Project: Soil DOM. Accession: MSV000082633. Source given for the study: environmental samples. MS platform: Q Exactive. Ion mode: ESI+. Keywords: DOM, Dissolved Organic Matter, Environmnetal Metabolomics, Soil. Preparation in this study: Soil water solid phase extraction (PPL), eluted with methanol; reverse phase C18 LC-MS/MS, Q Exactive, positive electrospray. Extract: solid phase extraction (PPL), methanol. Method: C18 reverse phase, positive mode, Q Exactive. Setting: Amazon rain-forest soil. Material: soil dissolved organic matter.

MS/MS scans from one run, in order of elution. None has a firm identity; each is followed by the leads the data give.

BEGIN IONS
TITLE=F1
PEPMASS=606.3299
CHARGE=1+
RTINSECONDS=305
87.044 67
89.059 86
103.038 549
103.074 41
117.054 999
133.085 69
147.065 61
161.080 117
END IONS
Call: Likely COC(=O)COCCOCCOCCOCCOCCOCCOCCOCCOCCOCCOCC(=O)O (C25H48O15, [M+NH4]+). Class: Carboxylic acids and derivatives. (p = 0.71).
Annotated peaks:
  m/z 87.044 C4H7O2+
  m/z 89.059 C4H9O2+
  m/z 103.038 C4H7O3+
  m/z 103.074 C5H11O2+
  m/z 117.054 C5H9O3+ from *CCOCC(=O)OC
  m/z 133.085 C6H13O3+
  m/z 147.065 C6H11O4+
  m/z 161.080 C7H13O4+ from *CCOCCOCC(=O)OC
Candidates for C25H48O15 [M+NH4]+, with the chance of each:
  COC(=O)COCCOCCOCCOCCOCCOCCOCCOCCOCCOCCOCC(=O)O 71%
  none of these 29%

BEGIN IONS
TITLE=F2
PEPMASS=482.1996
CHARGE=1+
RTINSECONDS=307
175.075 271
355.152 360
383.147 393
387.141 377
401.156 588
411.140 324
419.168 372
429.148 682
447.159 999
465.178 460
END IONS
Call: Composition C23H32NO10+; not identified further. (p = 0.99).
Annotated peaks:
  m/z 175.075 C11H11O2+
  m/z 355.152 C21H23O5+
  m/z 383.147 C22H23O6+
  m/z 387.141 C21H23O7+
  m/z 419.168 C22H27O8+

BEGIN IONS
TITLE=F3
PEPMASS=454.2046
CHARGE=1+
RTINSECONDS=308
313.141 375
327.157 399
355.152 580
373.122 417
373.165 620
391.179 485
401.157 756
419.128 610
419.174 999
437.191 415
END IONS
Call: Likely formula C22H28O9 ([M+NH4]+, ion C22H32NO9+). Class: Prenol lipids. (p = 0.93).
Annotated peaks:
  m/z 313.141 C19H21O4+
  m/z 327.157 C20H23O4+
  m/z 355.152 C21H23O5+
  m/z 401.157 C22H25O7+

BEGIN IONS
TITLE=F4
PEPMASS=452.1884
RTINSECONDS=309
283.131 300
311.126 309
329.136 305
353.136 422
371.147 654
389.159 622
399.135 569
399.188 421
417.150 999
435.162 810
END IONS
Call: Composition C22H30NO9+; not identified further. (p = 0.97).
Annotated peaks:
  m/z 283.131 C18H19O3+
  m/z 311.126 C19H19O4+
  m/z 329.136 C19H21O5+
  m/z 353.136 C21H21O5+
  m/z 371.147 C21H23O6+
  m/z 389.159 C21H25O7+
  m/z 399.188 C19H29NO8+•
  m/z 435.162 C22H27O9+

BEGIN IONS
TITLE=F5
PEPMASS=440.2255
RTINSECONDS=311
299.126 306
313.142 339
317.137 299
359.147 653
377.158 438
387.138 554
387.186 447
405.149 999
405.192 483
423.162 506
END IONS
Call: Composition C22H34NO8+; not identified further. (p = 0.94).
Annotated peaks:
  m/z 313.142 C19H21O4+
  m/z 359.147 C20H23O6+
  m/z 377.158 C20H25O7+
  m/z 387.186 C18H29NO8+•

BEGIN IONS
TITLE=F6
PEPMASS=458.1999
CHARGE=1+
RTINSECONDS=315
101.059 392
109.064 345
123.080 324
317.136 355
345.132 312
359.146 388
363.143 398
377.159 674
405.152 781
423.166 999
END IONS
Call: Ion formula probably C21H32NO10+. (p = 0.80).
Annotated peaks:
  m/z 101.059 C5H9O2+
  m/z 109.064 C7H9O+
  m/z 123.080 C8H11O+
  m/z 317.136 C18H21O5+
  m/z 345.132 C19H21O6+
  m/z 363.143 C19H23O7+
  m/z 377.159 C20H25O7+
  m/z 405.152 C21H25O8+

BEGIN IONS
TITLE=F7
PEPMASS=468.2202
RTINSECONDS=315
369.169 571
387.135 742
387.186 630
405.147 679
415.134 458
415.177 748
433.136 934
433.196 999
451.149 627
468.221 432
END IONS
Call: Composition C23H34NO9+; not identified further. (p = 0.91).
Annotated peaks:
  m/z 369.169 C22H25O5+
  m/z 387.186 C18H29NO8+•
  m/z 468.221 C23H34NO9+ (precursor)

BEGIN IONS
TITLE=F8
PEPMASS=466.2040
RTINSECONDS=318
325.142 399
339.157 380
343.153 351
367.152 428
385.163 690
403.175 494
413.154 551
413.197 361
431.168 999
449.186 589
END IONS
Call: Likely formula C23H28O9 ([M+NH4]+, ion C23H32NO9+). This scan alone may not settle the call. (p = 0.89).
Annotated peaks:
  m/z 325.142 C20H21O4+
  m/z 339.157 C21H23O4+
  m/z 343.153 C20H23O5+
  m/z 367.152 C22H23O5+
  m/z 385.163 C22H25O6+
  m/z 403.175 C22H27O7+
  m/z 431.168 C23H27O8+

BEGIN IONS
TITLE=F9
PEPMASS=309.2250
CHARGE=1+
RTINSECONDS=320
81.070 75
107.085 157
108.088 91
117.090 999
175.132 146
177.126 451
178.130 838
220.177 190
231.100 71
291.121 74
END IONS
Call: Likely formula C15H32O6 ([M+H]+, ion C15H33O6+). Class: Organooxygen compounds. This scan alone may not settle the call. (p = 0.80).
Annotated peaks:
  m/z 81.070 C6H9+
  m/z 107.085 C8H11+
  m/z 117.090 C6H13O2+
  m/z 175.132 C9H19O3+
  m/z 177.126 C12H17O+
Candidates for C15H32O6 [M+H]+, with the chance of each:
  PPG (5), CC(O)COC(C)COC(C)COC(C)COC(C)CO 14%
  OCCCOCCCOCCCOCCCOCCCO 12%
  CC(O)COCC(C)OC(C)COCC(C)OC(C)CO 4%
  none of these 70%

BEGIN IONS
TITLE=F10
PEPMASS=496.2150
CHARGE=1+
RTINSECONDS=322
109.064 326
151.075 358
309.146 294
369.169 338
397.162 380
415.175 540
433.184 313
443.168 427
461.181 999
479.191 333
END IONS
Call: Likely formula C24H30O10 ([M+NH4]+, ion C24H34NO10+). This scan alone may not settle the call. (p = 0.89).
Annotated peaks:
  m/z 109.064 C7H9O+
  m/z 151.075 C9H11O2+
  m/z 369.169 C22H25O5+
  m/z 397.162 C23H25O6+
  m/z 415.175 C23H27O7+
  m/z 433.184 C23H29O8+
  m/z 443.168 C24H27O8+
  m/z 479.191 C24H31O10+

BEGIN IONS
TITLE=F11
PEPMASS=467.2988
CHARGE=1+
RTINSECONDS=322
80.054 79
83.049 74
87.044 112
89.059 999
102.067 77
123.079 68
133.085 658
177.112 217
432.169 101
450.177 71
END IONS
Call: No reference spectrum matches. Tentative formulas, best first: C26H43O7+ 0.58. If C26H43O7+: assigned ions: 123.079 C8H11O+, 87.044 C4H7O2+, 83.049 C5H7O+.

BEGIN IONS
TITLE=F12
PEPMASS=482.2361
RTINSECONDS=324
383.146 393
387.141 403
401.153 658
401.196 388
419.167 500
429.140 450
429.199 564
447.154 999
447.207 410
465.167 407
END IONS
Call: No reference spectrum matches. No formula scored well.

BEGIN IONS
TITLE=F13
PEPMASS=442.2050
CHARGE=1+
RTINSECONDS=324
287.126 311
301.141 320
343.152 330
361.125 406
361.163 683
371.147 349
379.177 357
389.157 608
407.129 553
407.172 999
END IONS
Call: Likely formula C21H28O9 ([M+NH4]+, ion C21H32NO9+). (p = 0.95).
Annotated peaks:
  m/z 301.141 C18H21O4+
  m/z 343.152 C20H23O5+
  m/z 361.125 C19H21O7+
  m/z 361.163 C20H25O6+
  m/z 371.147 C21H23O6+
  m/z 389.157 C21H25O7+

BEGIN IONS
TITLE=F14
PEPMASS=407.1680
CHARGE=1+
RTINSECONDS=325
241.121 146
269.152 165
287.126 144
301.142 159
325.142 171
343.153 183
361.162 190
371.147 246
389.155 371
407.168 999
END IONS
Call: Likely formula C21H26O8 ([M+H]+, ion C21H27O8+). (p = 0.86).
Annotated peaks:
  m/z 241.121 C16H17O2+
  m/z 269.152 C18H21O2+
  m/z 287.126 C17H19O4+
  m/z 301.142 C18H21O4+
  m/z 325.142 C20H21O4+
  m/z 343.153 C20H23O5+
  m/z 361.162 C20H25O6+
  m/z 371.147 C21H23O6+
  m/z 407.168 C21H27O8+ (precursor)

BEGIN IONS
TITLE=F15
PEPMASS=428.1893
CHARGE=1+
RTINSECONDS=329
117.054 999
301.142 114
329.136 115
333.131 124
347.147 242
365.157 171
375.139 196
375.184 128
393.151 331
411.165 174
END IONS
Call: Likely formula C20H26O9 ([M+NH4]+, ion C20H30NO9+). This scan alone may not settle the call. (p = 0.83).
Annotated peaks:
  m/z 117.054 C5H9O3+
  m/z 301.142 C18H21O4+
  m/z 329.136 C19H21O5+
  m/z 333.131 C18H21O6+
  m/z 347.147 C19H23O6+
  m/z 365.157 C19H25O7+

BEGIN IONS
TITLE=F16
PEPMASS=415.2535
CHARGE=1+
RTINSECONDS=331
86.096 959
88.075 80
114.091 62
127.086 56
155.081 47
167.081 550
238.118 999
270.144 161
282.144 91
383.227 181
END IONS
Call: Ion formula probably C19H35N4O6+. (p = 0.79).
Annotated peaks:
  m/z 86.096 C5H12N+
  m/z 88.075 C4H10NO+
  m/z 114.091 C6H12NO+
  m/z 127.086 C6H11N2O+
  m/z 155.081 C7H11N2O2+
  m/z 167.081 C8H11N2O2+
  m/z 238.118 C11H16N3O3+
  m/z 270.144 C12H20N3O4+
  m/z 282.144 C13H20N3O4+
  m/z 383.227 C18H31N4O5+

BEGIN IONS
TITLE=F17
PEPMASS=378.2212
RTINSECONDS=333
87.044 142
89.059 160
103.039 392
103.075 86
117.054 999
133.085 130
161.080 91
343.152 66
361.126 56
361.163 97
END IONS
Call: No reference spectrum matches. Tentative formulas, best first: C16H32N3O7+ 0.18. Small ions: 161.080 C7H13O4+, 133.085 C6H13O3+, 117.054 C5H9O3+, 103.075 C5H11O2+, 103.039 C4H7O3+, 89.059 C4H9O2+, 87.044 C4H7O2+.

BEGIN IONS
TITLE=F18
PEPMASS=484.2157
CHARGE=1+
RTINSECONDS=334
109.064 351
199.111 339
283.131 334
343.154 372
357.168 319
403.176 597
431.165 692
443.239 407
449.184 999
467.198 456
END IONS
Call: Ion formula probably C23H34NO10+. (p = 0.57).
Annotated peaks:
  m/z 109.064 C7H9O+
  m/z 199.111 C14H15O+
  m/z 343.154 C20H23O5+
  m/z 357.168 C21H25O5+

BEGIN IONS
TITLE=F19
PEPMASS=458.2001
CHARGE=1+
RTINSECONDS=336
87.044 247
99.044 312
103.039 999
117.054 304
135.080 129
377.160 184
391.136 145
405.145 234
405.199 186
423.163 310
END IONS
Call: Ion formula probably C21H32NO10+. (p = 0.73).
Annotated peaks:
  m/z 87.044 C4H7O2+
  m/z 99.044 C5H7O2+
  m/z 103.039 C4H7O3+
  m/z 117.054 C5H9O3+
  m/z 135.080 C9H11O+
  m/z 391.136 C20H23O8+
  m/z 423.163 C21H27O9+

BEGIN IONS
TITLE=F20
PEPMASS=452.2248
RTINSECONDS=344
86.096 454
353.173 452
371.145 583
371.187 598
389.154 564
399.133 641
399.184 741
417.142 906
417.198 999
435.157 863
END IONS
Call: Composition C23H34NO8+; not identified further. (p = 0.99).
Annotated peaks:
  m/z 353.173 C22H25O4+

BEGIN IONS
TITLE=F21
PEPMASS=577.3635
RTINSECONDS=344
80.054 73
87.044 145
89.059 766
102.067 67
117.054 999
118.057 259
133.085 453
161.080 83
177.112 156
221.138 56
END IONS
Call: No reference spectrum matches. No formula scored well. Small ions: 161.080 C7H13O4+, 133.085 C6H13O3+, 117.054 C5H9O3+, 89.059 C4H9O2+, 87.044 C4H7O2+.

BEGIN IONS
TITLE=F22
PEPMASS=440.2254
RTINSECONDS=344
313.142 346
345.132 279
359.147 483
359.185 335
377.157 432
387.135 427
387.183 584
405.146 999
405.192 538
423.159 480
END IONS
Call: Likely formula C22H30O8 ([M+NH4]+, ion C22H34NO8+). (p = 0.91).
Annotated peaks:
  m/z 313.142 C19H21O4+
  m/z 345.132 C19H21O6+
  m/z 359.147 C20H23O6+
  m/z 377.157 C20H25O7+

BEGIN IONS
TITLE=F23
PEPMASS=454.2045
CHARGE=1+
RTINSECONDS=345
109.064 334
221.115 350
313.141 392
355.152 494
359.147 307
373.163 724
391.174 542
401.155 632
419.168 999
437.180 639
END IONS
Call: Ion formula probably C22H32NO9+. (p = 0.81).
Annotated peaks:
  m/z 109.064 C7H9O+
  m/z 313.141 C19H21O4+
  m/z 355.152 C21H23O5+
  m/z 359.147 C20H23O6+
  m/z 373.163 C21H25O6+
  m/z 391.174 C21H27O7+
  m/z 419.168 C22H27O8+
  m/z 437.180 C22H29O9+

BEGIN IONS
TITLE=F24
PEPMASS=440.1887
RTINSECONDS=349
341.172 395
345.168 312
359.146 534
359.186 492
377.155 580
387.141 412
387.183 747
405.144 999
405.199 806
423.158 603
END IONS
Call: Likely formula C21H26O9 ([M+NH4]+, ion C21H30NO9+). This scan alone may not settle the call. (p = 0.91).
Annotated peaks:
  m/z 345.168 C20H25O5+
  m/z 387.141 C21H23O7+

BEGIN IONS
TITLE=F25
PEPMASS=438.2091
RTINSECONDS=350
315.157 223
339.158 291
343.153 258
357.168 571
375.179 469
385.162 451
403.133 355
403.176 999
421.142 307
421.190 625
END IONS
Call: Likely formula C22H28O8 ([M+NH4]+, ion C22H32NO8+). (p = 0.94).
Annotated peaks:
  m/z 315.157 C19H23O4+
  m/z 339.158 C21H23O4+
  m/z 343.153 C20H23O5+
  m/z 357.168 C21H25O5+
  m/z 375.179 C21H27O6+
  m/z 385.162 C22H25O6+

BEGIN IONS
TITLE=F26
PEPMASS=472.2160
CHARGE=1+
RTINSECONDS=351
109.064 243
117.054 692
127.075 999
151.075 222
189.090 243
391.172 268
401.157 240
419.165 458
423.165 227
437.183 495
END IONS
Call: Ion formula probably C22H34NO10+. (p = 0.82).
Annotated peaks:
  m/z 109.064 C7H9O+
  m/z 117.054 C5H9O3+
  m/z 127.075 C7H11O2+
  m/z 151.075 C9H11O2+
  m/z 189.090 C12H13O2+
  m/z 401.157 C22H25O7+

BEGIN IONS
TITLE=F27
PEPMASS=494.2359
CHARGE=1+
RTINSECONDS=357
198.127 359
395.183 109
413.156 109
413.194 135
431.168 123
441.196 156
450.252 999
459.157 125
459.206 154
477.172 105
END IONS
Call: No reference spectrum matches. No formula scored well.

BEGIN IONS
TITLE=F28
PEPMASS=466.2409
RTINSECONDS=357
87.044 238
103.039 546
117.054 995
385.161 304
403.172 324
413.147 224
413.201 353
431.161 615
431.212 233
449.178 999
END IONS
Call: Ion formula probably C24H36NO8+. This scan alone may not settle the call. (p = 0.80).
Annotated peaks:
  m/z 87.044 C4H7O2+
  m/z 103.039 C4H7O3+
  m/z 117.054 C5H9O3+
  m/z 403.172 C22H27O7+
  m/z 413.201 C20H31NO8+•

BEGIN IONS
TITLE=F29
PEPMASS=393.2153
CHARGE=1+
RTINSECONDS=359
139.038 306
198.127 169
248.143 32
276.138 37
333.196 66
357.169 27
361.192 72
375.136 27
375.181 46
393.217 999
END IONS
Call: Likely formula C24H28N2O3 ([M+H]+, ion C24H29N2O3+). (p = 0.82).
Annotated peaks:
  m/z 139.038 C7H7O3+
  m/z 198.127 C14H16N+
  m/z 248.143 C18H18N+
  m/z 276.138 C19H18NO+
  m/z 375.181 C24H25NO3+•
  m/z 393.217 C24H29N2O3+ (precursor)

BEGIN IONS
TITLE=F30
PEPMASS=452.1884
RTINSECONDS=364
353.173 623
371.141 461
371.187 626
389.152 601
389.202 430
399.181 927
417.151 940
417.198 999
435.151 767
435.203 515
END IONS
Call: Ion formula probably C22H30NO9+. This scan alone may not settle the call. (p = 0.74)
